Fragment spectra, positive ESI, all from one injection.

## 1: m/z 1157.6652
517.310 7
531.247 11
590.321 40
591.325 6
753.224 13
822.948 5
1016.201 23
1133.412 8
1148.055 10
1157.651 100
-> Best ion formula, uncertain: C60H100N2NaO14P2+. This ion alone may not settle the call. RT 199 s.

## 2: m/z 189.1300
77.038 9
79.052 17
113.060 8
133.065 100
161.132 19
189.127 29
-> Best ion formula, uncertain: C13H17O+. RT 200 s.
Peaks: m/z 77.038 C6H5+ (C7H12O lost); m/z 133.065 C9H9O+ (C4H8 lost); m/z 161.132 C12H17+ (CO lost); m/z 189.127 C13H17O+ (precursor)
Possible structures for C13H16O [M+H]+ (probability): 1-(4-ethylphenyl)-3-methylbut-3-en-1-one, C=C(C)CC(=O)c1ccc(CC)cc1 (0.11); something else (0.89)

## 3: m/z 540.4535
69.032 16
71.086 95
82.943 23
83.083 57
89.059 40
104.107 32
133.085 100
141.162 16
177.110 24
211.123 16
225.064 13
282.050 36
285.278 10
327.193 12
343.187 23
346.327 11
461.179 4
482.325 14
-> Best ion formula, uncertain: C28H62NO8+. RT 201 s.
Peaks: m/z 71.086 C5H11+; m/z 285.278 C18H37O2+

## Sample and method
MS platform: 6560 Q-TOF LC/MS
Preparation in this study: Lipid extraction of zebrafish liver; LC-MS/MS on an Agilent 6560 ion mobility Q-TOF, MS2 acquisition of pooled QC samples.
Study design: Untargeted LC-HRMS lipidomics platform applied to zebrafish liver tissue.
Run type: pooled QC
Dataset: Lipidomics of zebrafish liver tissues
MassIVE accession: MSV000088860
